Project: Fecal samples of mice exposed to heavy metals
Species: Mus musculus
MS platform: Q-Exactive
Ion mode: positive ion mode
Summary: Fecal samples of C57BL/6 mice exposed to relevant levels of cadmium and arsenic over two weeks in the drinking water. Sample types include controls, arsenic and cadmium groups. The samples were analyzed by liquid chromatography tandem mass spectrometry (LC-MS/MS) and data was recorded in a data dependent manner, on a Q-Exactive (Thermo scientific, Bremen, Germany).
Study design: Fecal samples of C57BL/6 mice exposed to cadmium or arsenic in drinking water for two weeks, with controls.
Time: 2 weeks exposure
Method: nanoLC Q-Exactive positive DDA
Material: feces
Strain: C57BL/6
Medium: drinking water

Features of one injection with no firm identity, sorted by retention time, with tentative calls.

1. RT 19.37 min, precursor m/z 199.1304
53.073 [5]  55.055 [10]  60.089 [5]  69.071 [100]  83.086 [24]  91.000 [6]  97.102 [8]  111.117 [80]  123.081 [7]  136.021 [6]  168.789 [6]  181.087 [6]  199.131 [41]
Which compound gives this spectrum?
Small ions: 123.081 C8H11O+.

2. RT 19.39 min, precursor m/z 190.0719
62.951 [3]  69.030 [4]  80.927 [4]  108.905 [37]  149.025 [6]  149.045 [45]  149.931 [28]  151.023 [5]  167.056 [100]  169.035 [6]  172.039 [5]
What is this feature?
Reads as siloxane background ion.

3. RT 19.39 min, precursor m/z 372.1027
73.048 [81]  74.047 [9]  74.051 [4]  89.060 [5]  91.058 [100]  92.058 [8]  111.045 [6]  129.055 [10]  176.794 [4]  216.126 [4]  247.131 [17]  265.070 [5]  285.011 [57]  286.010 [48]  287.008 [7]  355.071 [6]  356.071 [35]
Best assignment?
Reads as metal adduct ion.

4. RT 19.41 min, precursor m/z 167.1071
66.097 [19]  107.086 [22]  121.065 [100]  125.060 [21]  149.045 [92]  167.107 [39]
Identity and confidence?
C10H15O2+; most likely C10H14O2 as [M+H]+. No structure assigned.
Possible structures for C10H14O2 [M+H]+ (probability): 3-(2-ethoxyethyl)phenol, CCOCCc1cccc(O)c1: 0.37; 3-(4-methoxyphenyl)propan-1-ol, COc1ccc(CCCO)cc1: 0.17; other: 0.46
Peak formulas, by exact mass: 167.107 C10H15O2+ precursor; 125.060 C7H9O2+ (C3H6 lost); 121.065 C8H9O+ (C2H6O lost); 107.086 C8H11+ (C2H4O2 lost)

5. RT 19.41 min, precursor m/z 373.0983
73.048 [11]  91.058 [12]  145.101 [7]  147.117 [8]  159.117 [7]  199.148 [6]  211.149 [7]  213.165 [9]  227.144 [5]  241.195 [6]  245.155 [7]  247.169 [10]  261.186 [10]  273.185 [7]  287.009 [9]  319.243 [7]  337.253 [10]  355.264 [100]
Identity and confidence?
Small ions: 159.117 C12H15+, 147.117 C11H15+, 145.101 C11H13+.

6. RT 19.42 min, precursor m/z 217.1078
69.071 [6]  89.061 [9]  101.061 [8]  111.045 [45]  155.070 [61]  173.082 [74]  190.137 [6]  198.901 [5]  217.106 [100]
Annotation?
Candidate ion formulas, none certain: C10H17O5+ 0.86. The first would be C10H16O5 as [M+H]+. Assuming C10H17O5+: peaks explained: 173.082 C8H13O4+, 155.070 C8H11O3+, 111.045 C6H7O2+, 101.061 C5H9O2+, 89.061 C4H9O2+.

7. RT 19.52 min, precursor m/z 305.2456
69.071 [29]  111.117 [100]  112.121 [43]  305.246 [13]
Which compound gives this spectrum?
C18H34NaO2+; most likely C18H34O2 as [M+Na]+. No structure assigned. This ion alone may not settle the call.
Peak formulas, by exact mass: 305.246 C18H34NaO2+ precursor; 111.117 C8H15+; 69.071 C5H9+

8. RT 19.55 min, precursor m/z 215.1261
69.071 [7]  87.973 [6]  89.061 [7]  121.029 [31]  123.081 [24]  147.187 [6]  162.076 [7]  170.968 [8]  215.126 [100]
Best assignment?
Small ions: 89.061 C4H9O2+. Often a marker: 89.061 (polyethylene glycol unit); isomers are possible.

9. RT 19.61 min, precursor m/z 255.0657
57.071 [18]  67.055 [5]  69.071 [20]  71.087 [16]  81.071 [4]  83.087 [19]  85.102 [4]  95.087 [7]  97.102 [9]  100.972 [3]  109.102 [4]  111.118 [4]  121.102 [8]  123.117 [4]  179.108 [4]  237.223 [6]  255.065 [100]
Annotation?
Small ions: 95.087 C7H11+, 85.102 C6H13+, 83.087 C6H11+, 81.071 C6H9+, 71.087 C5H11+, 69.071 C5H9+, 67.055 C5H7+, 57.071 C4H9+.

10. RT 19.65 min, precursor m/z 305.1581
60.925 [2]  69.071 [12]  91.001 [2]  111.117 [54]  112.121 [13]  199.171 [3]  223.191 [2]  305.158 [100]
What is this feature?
Likely Hexaethylene glycol, OCCOCCOCCOCCOCCOCCO (C12H26O7, [M+Na]+). This ion alone may not settle the call.
Peak formulas, by exact mass: 305.158 C12H26NaO7+ precursor; 111.117 C8H15+; 69.071 C5H9+

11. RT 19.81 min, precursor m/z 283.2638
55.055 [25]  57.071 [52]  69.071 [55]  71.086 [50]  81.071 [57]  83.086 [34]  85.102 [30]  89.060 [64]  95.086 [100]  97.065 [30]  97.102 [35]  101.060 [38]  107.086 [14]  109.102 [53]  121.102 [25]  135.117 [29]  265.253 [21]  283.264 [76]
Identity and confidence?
C18H35O2+; most likely C18H34O2 as [M+H]+. No structure assigned.
Peak formulas, by exact mass: 283.264 C18H35O2+ precursor; 265.253 C18H33O+ (H2O lost); 135.117 C10H15+; 121.102 C9H13+; 109.102 C8H13+; 107.086 C8H11+; 101.060 C5H9O2+; 97.102 C7H13+; 97.065 C6H9O+; 95.086 C7H11+; 85.102 C6H13+; 83.086 C6H11+; 81.071 C6H9+; 71.086 C5H11+; 69.071 C5H9+; 57.071 C4H9+; 55.055 C4H7+

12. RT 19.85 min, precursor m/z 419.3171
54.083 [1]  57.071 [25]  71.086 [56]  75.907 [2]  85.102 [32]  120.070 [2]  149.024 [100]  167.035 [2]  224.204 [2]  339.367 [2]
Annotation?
Candidate ion formulas, none certain: C26H43O4+ 0.88. The first would be C26H42O4 as [M+H]+. Assuming C26H43O4+: assigned ions: 149.024 C8H5O3+, 85.102 C6H13+, 71.086 C5H11+, 57.071 C4H9+. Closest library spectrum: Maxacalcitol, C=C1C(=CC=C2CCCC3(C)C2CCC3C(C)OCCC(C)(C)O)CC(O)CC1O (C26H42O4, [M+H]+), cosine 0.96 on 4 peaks; too weak to name it.

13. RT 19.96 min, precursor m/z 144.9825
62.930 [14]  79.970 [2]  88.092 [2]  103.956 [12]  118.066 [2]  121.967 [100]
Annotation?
Reads as inorganic or metal-containing ion.

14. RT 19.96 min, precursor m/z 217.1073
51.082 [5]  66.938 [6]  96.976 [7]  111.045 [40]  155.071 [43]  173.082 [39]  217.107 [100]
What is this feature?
The ion is C10H17O5+. This scan alone may not settle the call.
Possible structures (probability): bis(2-hydroxyethyl) hexanedioate, O=C(CCCCC(=O)OCCO)OCCO as [M+H-H2O]+: 0.11; Lactone G (AA-DEG), O=C1CCCCC(=O)OCCOCCO1 as [M+H]+: 0.11; 6-[2-(2-hydroxyethoxy)ethoxy]-6-oxohexanoic acid, O=C(O)CCCCC(=O)OCCOCCO as [M+H-H2O]+: 0.08; other: 0.70
Peak formulas, by exact mass: 217.107 C10H17O5+ precursor; 173.082 C8H13O4+ (C2H4O lost); 155.071 C8H11O3+ (C2H6O2 lost); 111.045 C6H7O2+

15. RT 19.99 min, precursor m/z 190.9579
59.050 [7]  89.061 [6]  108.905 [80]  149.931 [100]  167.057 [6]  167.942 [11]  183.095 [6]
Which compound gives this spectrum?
Unknown.

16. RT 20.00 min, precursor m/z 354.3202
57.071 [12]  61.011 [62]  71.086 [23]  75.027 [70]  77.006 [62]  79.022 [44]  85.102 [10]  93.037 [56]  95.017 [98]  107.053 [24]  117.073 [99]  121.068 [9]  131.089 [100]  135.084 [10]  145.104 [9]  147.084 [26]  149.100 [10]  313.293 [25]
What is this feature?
Small ions: 85.102 C6H13+, 71.086 C5H11+, 57.071 C4H9+.
